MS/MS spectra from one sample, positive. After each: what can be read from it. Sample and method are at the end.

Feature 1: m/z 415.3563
small peaks (<10%): [57.0707 71.0863 [C5H11+] 95.0860 119.0858 [C9H11+] 123.0807 [C8H11O+] 135.0804 [C9H11O+] 149.0962 152.0787 165.0910 [C10H13O2+]]
mid-size peaks (10-50%): [177.0909 [C11H13O2+] 191.1067 [C12H15O2+] 205.1222 [C13H17O2+] 415.3568 [C28H47O2+ (precursor)]]
big peaks (>50%): [151.0754 [C9H11O2+]]
-> Best ion formula, uncertain: C28H47O2+. Likely class: Prenol lipids. RT = 285 s.
Chance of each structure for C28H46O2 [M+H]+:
  CC(C)=CCCC(C)CCCC(C)CCCC1(C)CCc2cc(O)c(C)c(C)c2O1: 0.28
  CC(C)=CCCC(C)CCCC(C)CCCC1(C)CCc2c(C)c(O)cc(C)c2O1: 0.13
  something else: 0.59

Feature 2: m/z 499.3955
small peaks (<10%): [137.1325 328.2562]
mid-size peaks (10-50%): [67.0550 [C5H7+] 71.0862 [C5H11+] 81.0705 [C6H9+] 85.1018 [C6H13+] 95.0860 [C7H11+] 109.1015 [C8H13+] 155.1430 [C10H19O+] 356.2878]
big peaks (>50%): [57.0707 [C4H9+] 127.1119 [C8H15O+] 327.2528 [C19H35O4+] 355.2840 [C21H39O4+]]
-> Ion C29H55O6+, likely [M+H]+ of C29H54O6; structure open. RT = 350 s

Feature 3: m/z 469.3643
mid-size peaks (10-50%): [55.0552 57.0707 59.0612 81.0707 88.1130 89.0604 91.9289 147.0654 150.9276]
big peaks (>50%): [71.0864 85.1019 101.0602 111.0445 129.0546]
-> Low-mass fragments fit 89.0604 C4H9O2+, 88.1130 C5H14N+, 85.1019 C6H13+, 81.0707 C6H9+, 71.0864 C5H11+, 59.0612 C2H7N2+, 57.0707 C4H9+, 55.0552 C4H7+. Formula candidates: C26H49N2O5+ (score 0.32, explains 89%). RT = 331 s

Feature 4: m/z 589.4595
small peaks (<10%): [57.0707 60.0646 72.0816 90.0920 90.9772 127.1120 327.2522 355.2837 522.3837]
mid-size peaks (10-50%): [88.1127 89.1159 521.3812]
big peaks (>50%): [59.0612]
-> Low-mass fragments fit 88.1127 C5H14N+, 59.0612 C2H7N2+. RT = 352 s

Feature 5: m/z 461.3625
small peaks (<10%): [99.1172 [C7H15+] 136.0837 150.0268 366.4266 415.2114]
mid-size peaks (10-50%): [102.1281 120.0893 135.0808 [C9H11O+]]
big peaks (>50%): [57.0707 [C4H9+] 59.0612 71.0862 [C5H11+] 85.1018 [C6H13+] 119.0858 [C9H11+] 149.0233 [C8H5O3+]]
-> Ion C29H49O4+, likely [M+H]+ of C29H48O4; structure open. RT = 324 s

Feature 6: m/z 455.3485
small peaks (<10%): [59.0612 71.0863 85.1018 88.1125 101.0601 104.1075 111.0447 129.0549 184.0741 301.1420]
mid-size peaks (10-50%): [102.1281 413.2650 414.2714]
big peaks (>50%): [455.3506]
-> Ion formula C28H48NaO3+; adduct and structure open. Another ion of the same compound would help confirm this. RT = 289 s

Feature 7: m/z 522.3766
small peaks (<10%): [57.0707 [C4H9+] 67.0552 88.1127]
mid-size peaks (10-50%): [59.0612 71.0863 [C5H11+] 74.0971 81.0705 [C6H9+] 85.1016 [C6H13+] 95.0860 [C7H11+] 155.1425 [C10H19O+] 334.2093 383.3152 [C23H43O4+]]
big peaks (>50%): [105.0340 [C7H5O+] 333.2058 [C20H29O4+]]
-> Ion C30H52NO6+, likely [M+NH4]+ of C30H48O6; structure open. RT = 290 s.
Chance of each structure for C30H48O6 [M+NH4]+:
  CCCCCCCCCC(=O)OCC(COC(=O)c1ccccc1)OC(=O)CCCCCCCCC (in silico): 0.07
  CCCCCCCCCC(=O)OCC(COC(=O)CCCCCCCCC)OC(=O)c1ccccc1 (in silico): 0.07
  something else: 0.86

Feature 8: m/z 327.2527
small peaks (<10%): [58.0741 59.0614 67.0552 [C5H7+] 81.0706 93.0653 93.0710 98.9852 128.1156 224.8956 265.1200]
mid-size peaks (10-50%): [109.1018 [C8H13+] 127.1119 [C8H15O+]]
big peaks (>50%): [57.0707 [C4H9+] 327.2527 [C19H35O4+ (precursor)]]
-> Best ion formula, uncertain: C19H35O4+. RT = 332 s

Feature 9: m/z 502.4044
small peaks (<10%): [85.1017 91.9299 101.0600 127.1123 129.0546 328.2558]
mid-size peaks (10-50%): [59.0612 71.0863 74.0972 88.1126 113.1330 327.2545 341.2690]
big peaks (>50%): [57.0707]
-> Low-mass fragments fit 113.1330 C8H17+, 88.1126 C5H14N+, 74.0972 C4H12N+, 71.0863 C5H11+, 59.0612 C2H7N2+, 57.0707 C4H9+. RT = 286 s

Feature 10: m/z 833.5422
small peaks (<10%): [161.0960 163.1114 184.0738 203.1427 219.1412 260.1642 346.1761 [C18H24N3O4+] 362.1709 564.3459]
mid-size peaks (10-50%): [179.1064 [C11H15O2+] 217.1586 [C15H21O+] 220.1773 235.1693 [C15H23O2+]]
big peaks (>50%): [219.1742 [C15H23O+]]
-> Ion C48H73N4O8+, likely [M+NH4]+ of C48H69N3O8; structure open. RT = 271 s

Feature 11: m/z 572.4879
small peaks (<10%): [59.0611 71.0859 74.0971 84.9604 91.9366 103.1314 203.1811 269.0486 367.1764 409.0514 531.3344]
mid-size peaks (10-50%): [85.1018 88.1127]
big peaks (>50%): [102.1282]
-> Low-mass fragments fit 102.1282 C6H16N+, 88.1127 C5H14N+, 85.1018 C6H13+, 74.0971 C4H12N+. Formula candidates: C33H66NO6+ (score 0.80, explains 68%). RT = 324 s

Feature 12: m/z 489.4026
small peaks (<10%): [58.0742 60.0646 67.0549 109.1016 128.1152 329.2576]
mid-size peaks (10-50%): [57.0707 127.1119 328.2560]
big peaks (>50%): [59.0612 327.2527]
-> Low-mass fragments fit 109.1016 C8H13+, 59.0612 C2H7N2+, 57.0707 C4H9+. RT = 330 s

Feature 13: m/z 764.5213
small peaks (<10%): [67.0550 79.0548 81.0703 91.0548 93.0706 95.0862 119.0857 158.9643 226.9517 283.2825 386.2773]
mid-size peaks (10-50%): [90.9773 385.2732]
big peaks (>50%): [282.2791 [C18H36NO+]]
-> Best ion formula, uncertain: C43H75NO8P+. Likely class: Glycerophospholipids. RT = 284 s

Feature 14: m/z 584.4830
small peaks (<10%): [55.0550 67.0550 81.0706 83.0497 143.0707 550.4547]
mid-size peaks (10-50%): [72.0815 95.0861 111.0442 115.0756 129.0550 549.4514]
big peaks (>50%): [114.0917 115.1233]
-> Neutral losses: H2O + NH3 to 549.4514. Low-mass fragments fit 115.1233 C6H15N2+, 95.0861 C7H11+, 81.0706 C6H9+, 72.0815 C4H10N+, 67.0550 C5H7+, 55.0550 C4H7+. RT = 280 s

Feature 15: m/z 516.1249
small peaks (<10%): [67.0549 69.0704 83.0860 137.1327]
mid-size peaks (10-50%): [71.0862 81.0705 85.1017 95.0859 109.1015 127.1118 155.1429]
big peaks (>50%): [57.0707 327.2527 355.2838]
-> Low-mass fragments fit 109.1015 C8H13+, 95.0859 C7H11+, 85.1017 C6H13+, 81.0705 C6H9+, 71.0862 C5H11+, 67.0549 C5H7+, 57.0707 C4H9+. RT = 350 s

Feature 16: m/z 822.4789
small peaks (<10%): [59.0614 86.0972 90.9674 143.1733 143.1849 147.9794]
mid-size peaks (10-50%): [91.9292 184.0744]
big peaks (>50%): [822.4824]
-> Low-mass fragments fit 86.0972 C5H12N+, 59.0614 C2H7N2+. RT = 294 s

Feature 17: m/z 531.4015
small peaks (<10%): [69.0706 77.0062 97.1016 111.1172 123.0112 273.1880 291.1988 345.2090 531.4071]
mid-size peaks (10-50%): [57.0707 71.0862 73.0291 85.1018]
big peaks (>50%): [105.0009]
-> Low-mass fragments fit 111.1172 C8H15+, 97.1016 C7H13+, 85.1018 C6H13+, 73.0291 C3H5O2+, 71.0862 C5H11+, 57.0707 C4H9+. RT = 350 s

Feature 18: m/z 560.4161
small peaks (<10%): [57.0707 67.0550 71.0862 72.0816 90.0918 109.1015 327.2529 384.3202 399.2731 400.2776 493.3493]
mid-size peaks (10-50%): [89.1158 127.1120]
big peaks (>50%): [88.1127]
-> Low-mass fragments fit 88.1127 C5H14N+, 57.0707 C4H9+. Formula candidates: C30H58NO8+ (score 0.37, explains 78%). RT = 276 s

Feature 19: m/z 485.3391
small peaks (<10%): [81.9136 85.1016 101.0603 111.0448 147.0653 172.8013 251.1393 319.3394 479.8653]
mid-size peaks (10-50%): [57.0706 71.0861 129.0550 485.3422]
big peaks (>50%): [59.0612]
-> Low-mass fragments fit 71.0861 C5H11+, 59.0612 C2H7N2+, 57.0706 C4H9+. Formula candidates: C26H49N2O4S+ (score 0.17, explains 69%). RT = 324 s

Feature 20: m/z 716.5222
small peaks (<10%): [59.0612 67.0550 [C5H7+] 69.0706 [C5H9+] 71.0864 81.0705 [C6H9+] 91.9356 93.0706 95.0863 [C7H11+] 184.0738 306.2799 338.2770]
mid-size peaks (10-50%): [283.2829 337.2739 [C21H37O3+]]
big peaks (>50%): [282.2790 [C18H36NO+]]
-> Best ion formula, uncertain: C39H75NO8P+. Likely class: Glycerophospholipids. RT = 308 s.
Chance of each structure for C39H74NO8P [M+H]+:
  CCCCCC=CCC=CCCCCCCCC(=O)OCC(O)COP(=O)(O)OCCNC(=O)CCCCCCCCCCCCCCC: 0.17
  something else: 0.83

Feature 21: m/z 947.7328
small peaks (<10%): [67.0552 [C5H7+] 106.9827 109.1016 [C8H13+] 175.0587 262.7054 327.2890 328.2565 476.3792 495.3908 [C26H55O8+]]
mid-size peaks (10-50%): [127.1118 [C8H15O+] 333.2603 [C25H33+] 478.3812]
big peaks (>50%): [327.2527 477.3761 [C33H49O2+]]
-> Best ion formula, uncertain: C58H100NaO8+. Another ion of the same compound would help confirm this. RT = 282 s

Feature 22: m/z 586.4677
small peaks (<10%): [88.1127 586.4690 [C33H64NO7+ (precursor)]]
mid-size peaks (10-50%): [57.0708 [C4H9+] 59.0612 71.0862 [C5H11+] 81.0705 [C6H9+] 85.1019 [C6H13+] 95.0862 [C7H11+] 123.1171 [C9H15+] 155.1430 [C10H19O+] 187.1330 [C10H19O3+] 383.3156 [C23H43O4+] 398.2985]
big peaks (>50%): [397.2948 [C23H41O5+]]
-> Best ion formula, uncertain: C33H64NO7+. RT = 269 s

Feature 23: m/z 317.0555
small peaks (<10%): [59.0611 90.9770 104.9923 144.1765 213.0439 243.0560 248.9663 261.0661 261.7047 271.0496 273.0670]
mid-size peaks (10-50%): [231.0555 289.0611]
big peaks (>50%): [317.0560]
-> Neutral losses: CO to 289.0611, C2H2O3 to 243.0560, C3H2O3 to 231.0555. Formula candidates: C10H13N4O6S+ (score 0.32, explains 77%). RT = 291 s

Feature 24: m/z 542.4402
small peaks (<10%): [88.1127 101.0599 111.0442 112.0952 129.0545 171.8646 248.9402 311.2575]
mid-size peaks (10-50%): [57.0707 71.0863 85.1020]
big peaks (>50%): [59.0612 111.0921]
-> Low-mass fragments fit 111.0921 C6H11N2+, 88.1127 C5H14N+, 85.1020 C6H13+, 71.0863 C5H11+, 59.0612 C2H7N2+, 57.0707 C4H9+. RT = 328 s

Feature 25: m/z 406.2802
small peaks (<10%): [52.9258 53.9021 79.9201 81.0698 [C6H9+] 89.0124 302.0204 346.0084 361.2215 [C18H33O7+ (loss of C2H7N)]]
mid-size peaks (10-50%): [59.0613 73.0291 [C3H5O2+] 259.1537 [C13H23O5+]]
big peaks (>50%): [129.0182 [C5H5O4+] 185.0810 [C9H13O4+]]
-> Tentatively CCCCCCOC(=O)C(O)(CC(=O)OCCCC)CC(=O)OCCCC or a related isomer (C20H36O7, [M+NH4]+). Likely class: Carboxylic acids and derivatives. RT = 273 s.
Chance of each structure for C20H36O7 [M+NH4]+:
  CCCCCCOC(=O)C(O)(CC(=O)OCCCC)CC(=O)OCCCC: 0.05
  tributyl 2-ethoxypropane-1,2,3-tricarboxylate, CCCCOC(=O)CC(CC(=O)OCCCC)(OCC)C(=O)OCCCC: 0.05
  something else: 0.90

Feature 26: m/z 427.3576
small peaks (<10%): [85.1017 [C6H13+]]
mid-size peaks (10-50%): [57.0707 [C4H9+] 69.0706 [C5H9+] 71.0861 [C5H11+] 83.0861 [C6H11+] 88.1128 101.0603 [C5H9O2+] 111.0446 [C6H7O2+] 129.0552 147.0655 149.0964 [C10H13O+] 205.1224 [C13H17O2+] 427.3560 [C29H47O2+ (precursor)]]
big peaks (>50%): [165.0910 [C10H13O2+]]
-> Ion C29H47O2+, likely [M+H]+ of C29H46O2; structure open. Likely class: Prenol lipids. A better scan would help confirm this. RT = 274 s.
Chance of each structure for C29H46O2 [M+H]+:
  CC(C)=CCCC(C)=CCCC(C)CCCC1(C)CCc2c(C)c(O)c(C)c(C)c2O1: 0.40
  something else: 0.60

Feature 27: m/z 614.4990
small peaks (<10%): [57.0705 67.0550 81.0705 83.0862 [C6H11+] 88.1127 95.0860 [C7H11+] 245.2265 [C18H29+] 263.2375 [C18H31O+] 299.2585 [C18H35O3+]]
mid-size peaks (10-50%): [59.0612 69.0704 [C5H9+] 97.1017 [C7H13+] 281.2477 [C18H33O2+]]
big peaks (>50%): [74.0972]
-> Best ion formula, uncertain: C35H68NO7+. Likely class: Fatty Acyls. RT = 270 s

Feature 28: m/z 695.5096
small peaks (<10%): [88.1124 [C5H14N+] 91.9356 107.0496 [C7H7O+] 163.1117 [C11H15O+] 513.4474 637.4397]
mid-size peaks (10-50%): [86.0970 [C5H12N+] 146.9817 159.0806 [C11H11O+] 512.4442 [C32H59NNaO2+] 595.3186 636.4354 [C34H64NNaO6P+ (loss of C3H9N)]]
big peaks (>50%): [59.0612 [C2H7N2+] 695.5106 [C37H73N2NaO6P+ (precursor)]]
-> Ion C37H73N2NaO6P+, likely [M+Na]+ of C37H73N2O6P; structure open. RT = 270 s

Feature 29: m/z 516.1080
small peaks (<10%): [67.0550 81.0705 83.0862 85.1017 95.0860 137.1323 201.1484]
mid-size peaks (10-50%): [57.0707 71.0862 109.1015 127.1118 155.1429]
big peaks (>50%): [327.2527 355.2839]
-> Low-mass fragments fit 109.1015 C8H13+, 95.0860 C7H11+, 85.1017 C6H13+, 81.0705 C6H9+, 71.0862 C5H11+, 67.0550 C5H7+, 57.0707 C4H9+. RT = 348 s

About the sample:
Organism: Homo sapiens
Run details: material: plasma; extract: chloroform/methanol (2:1)
Data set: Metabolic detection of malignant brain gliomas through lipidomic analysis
